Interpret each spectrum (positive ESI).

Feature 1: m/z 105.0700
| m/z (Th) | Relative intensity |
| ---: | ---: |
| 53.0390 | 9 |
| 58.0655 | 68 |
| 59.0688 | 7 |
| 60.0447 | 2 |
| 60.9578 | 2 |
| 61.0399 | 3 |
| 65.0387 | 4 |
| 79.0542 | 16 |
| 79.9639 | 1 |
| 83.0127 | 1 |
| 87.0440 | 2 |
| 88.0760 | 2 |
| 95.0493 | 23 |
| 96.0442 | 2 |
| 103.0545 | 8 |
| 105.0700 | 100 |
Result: Composition C8H9+; not identified further. RT = 3.6 min

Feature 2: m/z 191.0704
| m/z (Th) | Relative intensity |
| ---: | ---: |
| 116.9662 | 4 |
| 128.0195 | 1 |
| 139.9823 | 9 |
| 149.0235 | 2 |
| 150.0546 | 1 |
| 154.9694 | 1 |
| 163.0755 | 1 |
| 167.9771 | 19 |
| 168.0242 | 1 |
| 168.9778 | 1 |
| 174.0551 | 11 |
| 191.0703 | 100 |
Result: Composition C11H11O3+; not identified further. A better scan would help confirm this. RT = 3.8 min

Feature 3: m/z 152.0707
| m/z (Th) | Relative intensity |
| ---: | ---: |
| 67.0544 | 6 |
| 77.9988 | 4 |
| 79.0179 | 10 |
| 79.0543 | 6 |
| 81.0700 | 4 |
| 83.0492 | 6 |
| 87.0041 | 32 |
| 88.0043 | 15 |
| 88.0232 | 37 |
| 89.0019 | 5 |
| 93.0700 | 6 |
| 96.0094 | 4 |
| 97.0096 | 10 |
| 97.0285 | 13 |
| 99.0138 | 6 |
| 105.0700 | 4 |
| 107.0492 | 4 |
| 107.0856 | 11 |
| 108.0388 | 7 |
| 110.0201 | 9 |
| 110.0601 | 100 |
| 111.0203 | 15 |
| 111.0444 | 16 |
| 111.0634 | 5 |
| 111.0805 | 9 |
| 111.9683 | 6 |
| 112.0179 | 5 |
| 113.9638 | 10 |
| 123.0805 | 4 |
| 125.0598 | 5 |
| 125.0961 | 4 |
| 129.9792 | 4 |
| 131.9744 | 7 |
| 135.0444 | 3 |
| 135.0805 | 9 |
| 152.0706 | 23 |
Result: Likely formula C8H9NO2 ([M+H]+, ion C8H10NO2+). Estimated probability 0.81. RT = 3.5 min.
Annotated peaks: 67.0544 C5H7+ loss of C3H3NO2; 79.0179 C5H3O+ loss of C3H7NO; 79.0543 C6H7+ loss of C2H3NO2; 81.0700 C6H9+ loss of C2HNO2; 83.0492 C5H7O+ loss of C3H3NO; 93.0700 C7H9+ loss of CHNO2; 97.0285 C5H5O2+ loss of C3H5N; 110.0601 C6H8NO+ loss of C2H2O; 111.0444 C6H7O2+ loss of C2H3N; 125.0598 C7H9O2+ loss of HCN; 152.0706 precursor
Structure candidates for C8H9NO2 [M+H]+, most likely first: Acetaminophen, CC(=O)Nc1ccc(O)cc1, p=0.17; 3-Acetamidophenol, CC(=O)Nc1cccc(O)c1, p=0.08; not listed, p=0.75

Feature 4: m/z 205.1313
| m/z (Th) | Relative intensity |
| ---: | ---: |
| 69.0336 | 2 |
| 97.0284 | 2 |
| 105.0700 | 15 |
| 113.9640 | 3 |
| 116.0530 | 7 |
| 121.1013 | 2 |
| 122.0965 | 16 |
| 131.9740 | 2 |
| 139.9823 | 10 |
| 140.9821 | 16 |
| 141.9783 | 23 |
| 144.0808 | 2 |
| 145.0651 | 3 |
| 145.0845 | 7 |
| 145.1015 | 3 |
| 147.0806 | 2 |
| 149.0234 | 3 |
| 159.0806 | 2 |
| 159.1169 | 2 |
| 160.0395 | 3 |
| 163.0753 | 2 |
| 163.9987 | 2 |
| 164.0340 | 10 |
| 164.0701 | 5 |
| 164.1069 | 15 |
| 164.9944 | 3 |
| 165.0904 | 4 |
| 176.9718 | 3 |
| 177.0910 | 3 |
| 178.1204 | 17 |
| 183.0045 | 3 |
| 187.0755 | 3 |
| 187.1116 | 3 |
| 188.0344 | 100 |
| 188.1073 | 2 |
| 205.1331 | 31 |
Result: Ion formula probably C10H18N2NaO+. A better scan would help confirm this. Much of the strong signal is not assigned to this ion. RT = 3.5 min

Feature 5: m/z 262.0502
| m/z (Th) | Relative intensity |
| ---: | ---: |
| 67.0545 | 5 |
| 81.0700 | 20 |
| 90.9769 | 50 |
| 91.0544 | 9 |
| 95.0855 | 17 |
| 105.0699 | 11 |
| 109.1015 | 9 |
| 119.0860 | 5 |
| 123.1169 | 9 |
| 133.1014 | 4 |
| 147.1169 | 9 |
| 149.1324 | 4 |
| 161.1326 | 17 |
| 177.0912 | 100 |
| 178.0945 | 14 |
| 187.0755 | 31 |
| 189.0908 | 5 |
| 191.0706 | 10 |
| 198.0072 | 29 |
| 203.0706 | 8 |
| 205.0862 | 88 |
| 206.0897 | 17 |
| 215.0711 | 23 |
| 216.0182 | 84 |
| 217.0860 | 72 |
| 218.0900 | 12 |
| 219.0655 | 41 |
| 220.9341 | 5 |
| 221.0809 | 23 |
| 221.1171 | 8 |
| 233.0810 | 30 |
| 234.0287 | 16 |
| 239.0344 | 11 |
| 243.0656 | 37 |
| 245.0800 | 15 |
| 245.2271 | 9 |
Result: Reads as calcium adduct ion (CaC7H15N4O2Cl+). Estimated probability 0.64. RT = 3.6 min

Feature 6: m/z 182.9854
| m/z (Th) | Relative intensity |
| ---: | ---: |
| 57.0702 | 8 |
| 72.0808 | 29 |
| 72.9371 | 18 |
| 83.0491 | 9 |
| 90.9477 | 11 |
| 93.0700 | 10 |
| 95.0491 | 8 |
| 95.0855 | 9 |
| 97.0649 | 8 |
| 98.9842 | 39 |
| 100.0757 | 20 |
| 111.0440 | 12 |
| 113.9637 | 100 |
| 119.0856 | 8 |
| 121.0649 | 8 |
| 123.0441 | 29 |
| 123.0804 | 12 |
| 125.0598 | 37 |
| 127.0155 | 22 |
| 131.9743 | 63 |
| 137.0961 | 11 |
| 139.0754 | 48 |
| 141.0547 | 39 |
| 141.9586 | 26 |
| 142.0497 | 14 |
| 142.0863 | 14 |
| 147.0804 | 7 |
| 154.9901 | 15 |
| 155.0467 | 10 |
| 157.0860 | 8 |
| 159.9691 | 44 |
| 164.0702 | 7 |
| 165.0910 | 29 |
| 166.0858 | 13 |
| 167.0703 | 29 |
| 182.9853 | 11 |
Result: Reads as iron adduct ion (FeC5H7N2O2+). Estimated probability 0.94. RT = 3.7 min

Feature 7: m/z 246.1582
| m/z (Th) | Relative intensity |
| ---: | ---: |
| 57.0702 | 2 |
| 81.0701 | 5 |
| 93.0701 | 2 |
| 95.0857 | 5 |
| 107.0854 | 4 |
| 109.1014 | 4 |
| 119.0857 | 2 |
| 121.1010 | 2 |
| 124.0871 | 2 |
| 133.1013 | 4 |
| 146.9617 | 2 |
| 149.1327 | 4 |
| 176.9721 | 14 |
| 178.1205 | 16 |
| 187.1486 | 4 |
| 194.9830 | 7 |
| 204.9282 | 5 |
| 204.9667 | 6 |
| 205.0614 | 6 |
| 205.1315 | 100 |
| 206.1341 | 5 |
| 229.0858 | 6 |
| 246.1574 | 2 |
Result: Low-mass fragments fit 95.0857 C7H11+, 81.0701 C6H9+. RT = 3.6 min

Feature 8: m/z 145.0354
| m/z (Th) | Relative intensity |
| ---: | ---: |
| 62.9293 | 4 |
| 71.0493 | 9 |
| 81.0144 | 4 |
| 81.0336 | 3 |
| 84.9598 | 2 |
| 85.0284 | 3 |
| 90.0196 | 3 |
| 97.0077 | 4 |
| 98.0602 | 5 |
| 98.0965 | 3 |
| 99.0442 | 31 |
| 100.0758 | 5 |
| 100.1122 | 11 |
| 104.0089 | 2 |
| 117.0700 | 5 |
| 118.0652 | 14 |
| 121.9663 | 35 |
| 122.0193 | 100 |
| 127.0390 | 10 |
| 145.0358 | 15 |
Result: Low-mass fragments fit 99.0442 C5H7O2+, 71.0493 C4H7O+. RT = 3.8 min

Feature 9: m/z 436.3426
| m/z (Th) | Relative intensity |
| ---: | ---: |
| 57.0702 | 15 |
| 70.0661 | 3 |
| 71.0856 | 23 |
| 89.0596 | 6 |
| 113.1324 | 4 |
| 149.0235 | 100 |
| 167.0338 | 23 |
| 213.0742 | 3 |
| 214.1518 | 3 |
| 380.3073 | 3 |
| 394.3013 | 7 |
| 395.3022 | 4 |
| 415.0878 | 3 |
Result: Likely formula C26H42O4 ([M+NH4]+, ion C26H46NO4+). Class: Benzene and substituted derivatives. Estimated probability 0.91. RT = 3.6 min.
Annotated peaks: 57.0702 C4H9+; 71.0856 C5H11+; 149.0235 C8H5O3+; 167.0338 C8H7O4+
Structure candidates for C26H42O4 [M+NH4]+, most likely first: Dinonyl phthalate, CCCCCCCCCOC(=O)c1ccccc1C(=O)OCCCCCCCCC, p=0.11; Octyl decyl phthalate, CCCCCCCCCCOC(=O)c1ccccc1C(=O)OCCCCCCCC, p=0.05; 1-O-heptyl 2-O-undecyl benzene-1,2-dicarboxylate, CCCCCCCCCCCOC(=O)c1ccccc1C(=O)OCCCCCCC, p=0.04; bis(2-ethylheptyl) benzene-1,2-dicarboxylate, CCCCCC(CC)COC(=O)c1ccccc1C(=O)OCC(CC)CCCCC, p=0.03; not listed, p=0.77

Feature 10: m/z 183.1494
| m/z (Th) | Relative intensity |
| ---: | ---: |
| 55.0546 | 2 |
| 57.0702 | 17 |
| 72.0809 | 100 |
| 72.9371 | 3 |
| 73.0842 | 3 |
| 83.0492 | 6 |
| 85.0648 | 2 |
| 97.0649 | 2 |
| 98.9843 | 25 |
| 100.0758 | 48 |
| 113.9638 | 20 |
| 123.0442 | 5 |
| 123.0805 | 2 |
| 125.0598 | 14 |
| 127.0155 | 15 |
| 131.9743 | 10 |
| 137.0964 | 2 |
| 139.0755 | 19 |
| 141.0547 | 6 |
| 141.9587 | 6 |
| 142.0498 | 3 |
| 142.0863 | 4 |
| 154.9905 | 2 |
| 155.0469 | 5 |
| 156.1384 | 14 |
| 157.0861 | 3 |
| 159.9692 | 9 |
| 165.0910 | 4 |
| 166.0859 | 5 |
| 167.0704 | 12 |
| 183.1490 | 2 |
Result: Ion formula probably C10H19N2O+. Another ion of the same compound would help confirm this. Estimated probability 0.87. RT = 3.6 min.
Annotated peaks: 57.0702 C4H9+ loss of C6H10N2O; 72.0809 C4H10N+ loss of C6H9NO; 83.0492 C5H7O+ loss of C5H12N2; 100.0758 C5H10NO+ loss of C5H9N; 156.1384 C9H18NO+ loss of HCN; 183.1490 precursor

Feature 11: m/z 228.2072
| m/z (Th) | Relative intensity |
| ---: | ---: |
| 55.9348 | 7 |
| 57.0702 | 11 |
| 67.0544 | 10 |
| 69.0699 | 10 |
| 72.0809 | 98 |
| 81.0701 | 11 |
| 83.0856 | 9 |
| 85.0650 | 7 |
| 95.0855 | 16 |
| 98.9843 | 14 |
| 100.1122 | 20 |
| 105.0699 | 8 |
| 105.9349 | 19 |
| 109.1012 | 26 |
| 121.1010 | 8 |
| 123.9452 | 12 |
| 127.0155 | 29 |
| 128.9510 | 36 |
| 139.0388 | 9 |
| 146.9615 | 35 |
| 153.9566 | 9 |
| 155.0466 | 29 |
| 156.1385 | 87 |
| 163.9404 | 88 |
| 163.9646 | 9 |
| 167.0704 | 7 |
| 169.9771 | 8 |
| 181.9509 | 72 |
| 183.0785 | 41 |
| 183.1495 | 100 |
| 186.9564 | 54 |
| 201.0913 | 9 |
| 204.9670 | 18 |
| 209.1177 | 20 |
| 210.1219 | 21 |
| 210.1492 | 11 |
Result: Composition C12H26N3O+; not identified further. A better scan would help confirm this. Much of the strong signal is not assigned to this ion. RT = 3.6 min

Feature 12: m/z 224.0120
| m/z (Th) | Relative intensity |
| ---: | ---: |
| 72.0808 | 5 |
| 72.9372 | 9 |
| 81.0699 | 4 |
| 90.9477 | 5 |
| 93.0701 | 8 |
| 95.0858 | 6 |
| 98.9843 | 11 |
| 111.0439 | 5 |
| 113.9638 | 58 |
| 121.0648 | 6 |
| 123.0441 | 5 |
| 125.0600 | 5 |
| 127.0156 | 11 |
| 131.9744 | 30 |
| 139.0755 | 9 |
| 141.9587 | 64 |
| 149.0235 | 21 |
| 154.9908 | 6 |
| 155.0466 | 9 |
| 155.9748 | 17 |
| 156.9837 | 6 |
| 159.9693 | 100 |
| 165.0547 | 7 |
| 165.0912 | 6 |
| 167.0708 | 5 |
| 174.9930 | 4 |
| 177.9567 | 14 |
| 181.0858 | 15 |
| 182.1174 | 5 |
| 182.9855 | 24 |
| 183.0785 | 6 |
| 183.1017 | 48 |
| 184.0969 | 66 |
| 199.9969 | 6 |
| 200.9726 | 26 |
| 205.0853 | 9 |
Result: Reads as iron adduct ion (FeC7H10N3O2+). Estimated probability 0.90. RT = 3.5 min

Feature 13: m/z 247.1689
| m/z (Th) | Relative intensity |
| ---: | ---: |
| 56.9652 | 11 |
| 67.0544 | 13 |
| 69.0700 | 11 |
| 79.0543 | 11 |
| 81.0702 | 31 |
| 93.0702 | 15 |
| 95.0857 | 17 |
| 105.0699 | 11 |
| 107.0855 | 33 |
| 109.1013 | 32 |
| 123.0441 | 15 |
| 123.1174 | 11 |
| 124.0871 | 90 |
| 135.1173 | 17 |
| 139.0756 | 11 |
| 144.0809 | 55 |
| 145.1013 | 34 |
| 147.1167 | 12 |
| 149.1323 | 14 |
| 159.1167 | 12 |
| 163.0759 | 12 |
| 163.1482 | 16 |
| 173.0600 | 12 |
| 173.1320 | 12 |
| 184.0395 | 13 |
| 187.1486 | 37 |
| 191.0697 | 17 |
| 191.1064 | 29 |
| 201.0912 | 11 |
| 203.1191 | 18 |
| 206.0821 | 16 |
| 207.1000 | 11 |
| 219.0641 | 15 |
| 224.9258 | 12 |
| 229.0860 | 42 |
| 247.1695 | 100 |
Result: Ion formula probably C16H23O2+. Estimated probability 0.85. RT = 3.8 min.
Annotated peaks: 67.0544 C5H7+ loss of C11H16O2; 69.0700 C5H9+ loss of C11H14O2; 79.0543 C6H7+ loss of C10H16O2; 81.0702 C6H9+ loss of C10H14O2; 93.0702 C7H9+ loss of C9H14O2; 95.0857 C7H11+ loss of C9H12O2; 105.0699 C8H9+ loss of C8H14O2; 107.0855 C8H11+ loss of C8H12O2; 109.1013 C8H13+ loss of C8H10O2; 123.0441 C7H7O2+ loss of C9H16; 123.1174 C9H15+ loss of C7H8O2; 135.1173 C10H15+ loss of C6H8O2; 139.0756 C8H11O2+ loss of C8H12; 145.1013 C11H13+ loss of C5H10O2; 147.1167 C11H15+ loss of C5H8O2; 149.1323 C11H17+ loss of C5H6O2; 159.1167 C12H15+ loss of C4H8O2; 163.0759 C10H11O2+ loss of C6H12; 163.1482 C12H19+ loss of C4H4O2; 173.1320 C13H17+ loss of C3H6O2; 187.1486 C14H19+ loss of C2H4O2; 191.1064 C12H15O2+ loss of C4H8; 247.1695 precursor

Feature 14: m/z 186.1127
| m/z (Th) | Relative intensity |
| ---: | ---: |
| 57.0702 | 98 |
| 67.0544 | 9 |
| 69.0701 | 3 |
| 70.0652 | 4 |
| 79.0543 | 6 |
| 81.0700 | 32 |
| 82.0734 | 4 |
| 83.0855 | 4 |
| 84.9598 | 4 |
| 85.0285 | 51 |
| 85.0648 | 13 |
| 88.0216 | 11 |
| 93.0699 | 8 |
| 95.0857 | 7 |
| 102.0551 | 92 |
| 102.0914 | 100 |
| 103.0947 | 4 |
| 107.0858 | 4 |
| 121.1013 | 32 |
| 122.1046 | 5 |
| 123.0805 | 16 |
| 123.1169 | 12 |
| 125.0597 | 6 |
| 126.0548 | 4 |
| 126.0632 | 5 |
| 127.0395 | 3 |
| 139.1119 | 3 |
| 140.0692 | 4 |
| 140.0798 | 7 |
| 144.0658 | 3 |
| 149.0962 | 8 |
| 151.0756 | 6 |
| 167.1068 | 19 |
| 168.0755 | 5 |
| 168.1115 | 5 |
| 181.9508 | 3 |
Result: Likely formula C9H15NO3 ([M+H]+, ion C9H16NO3+). Estimated probability 0.83. RT = 3.8 min.
Annotated peaks: 57.0702 C4H9+ loss of C5H7NO3; 67.0544 C5H7+ loss of C4H9NO3; 70.0652 C4H8N+ loss of C5H8O3; 79.0543 C6H7+ loss of C3H9NO3; 81.0700 C6H9+ loss of C3H7NO3; 83.0855 C6H11+ loss of C3H5NO3; 85.0285 C4H5O2+ loss of C5H11NO; 85.0648 C5H9O+ loss of C4H7NO2; 93.0699 C7H9+ loss of C2H7NO3; 95.0857 C7H11+ loss of C2H5NO3; 102.0551 C4H8NO2+ loss of C5H8O; 102.0914 C5H12NO+ loss of C4H4O2; 123.0805 C8H11O+ loss of CH5NO2; 125.0597 C7H9O2+ loss of C2H7NO; 126.0548 C6H8NO2+ loss of C3H8O; 151.0756 C9H11O2+ loss of H2O + NH3
Structure candidates for C9H15NO3 [M+H]+, most likely first: CC(=O)CC(=O)NC(=O)CC(C)C (in silico), p=0.07; 2-methyl-N-(3-oxobutanoyl)butanamide, CCC(C)C(=O)NC(=O)CC(C)=O, p=0.06; N-(3-oxobutanoyl)pentanamide, CCCCC(=O)NC(=O)CC(C)=O, p=0.04; not listed, p=0.83

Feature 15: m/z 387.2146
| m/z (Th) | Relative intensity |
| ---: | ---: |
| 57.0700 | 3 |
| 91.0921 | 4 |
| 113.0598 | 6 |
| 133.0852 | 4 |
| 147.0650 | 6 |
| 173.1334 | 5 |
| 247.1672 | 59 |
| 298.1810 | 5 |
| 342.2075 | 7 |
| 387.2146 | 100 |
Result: Likely formula C21H32O5 ([M+Na]+, ion C21H32NaO5+). A better scan would help confirm this. Estimated probability 0.82. RT = 3.8 min.
Annotated peaks: 57.0700 C4H9+; 113.0598 C6H9O2+; 147.0650 C6H11O4+; 173.1334 C13H17+; 247.1672 C14H24NaO2+ loss of C7H8O3; 387.2146 precursor

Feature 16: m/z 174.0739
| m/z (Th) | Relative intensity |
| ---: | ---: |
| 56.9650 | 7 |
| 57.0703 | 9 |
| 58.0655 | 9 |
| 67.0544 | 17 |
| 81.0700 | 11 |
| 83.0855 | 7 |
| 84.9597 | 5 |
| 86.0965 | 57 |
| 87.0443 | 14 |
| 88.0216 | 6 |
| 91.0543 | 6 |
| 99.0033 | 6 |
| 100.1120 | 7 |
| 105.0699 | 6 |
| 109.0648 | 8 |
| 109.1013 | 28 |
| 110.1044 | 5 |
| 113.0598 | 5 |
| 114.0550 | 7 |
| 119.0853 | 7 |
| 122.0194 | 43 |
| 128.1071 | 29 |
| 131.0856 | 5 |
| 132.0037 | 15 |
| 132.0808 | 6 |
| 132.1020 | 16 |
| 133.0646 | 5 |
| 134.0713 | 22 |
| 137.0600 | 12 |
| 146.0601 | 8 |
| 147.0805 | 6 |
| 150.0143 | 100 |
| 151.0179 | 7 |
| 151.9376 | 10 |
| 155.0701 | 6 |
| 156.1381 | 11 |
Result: Low-mass fragments fit 58.0655 C3H8N+. RT = 3.6 min

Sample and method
Organism: Alternaria
Mass spectrometer: Q Exactive
Study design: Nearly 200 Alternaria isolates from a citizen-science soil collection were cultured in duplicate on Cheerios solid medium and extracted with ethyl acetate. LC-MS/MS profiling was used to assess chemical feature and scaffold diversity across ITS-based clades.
Material: fungal culture extract
Extract: ethyl acetate
Time: 3 weeks
Method: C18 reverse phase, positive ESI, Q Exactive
Dataset: Chemical and Genetic Fungal Diversity
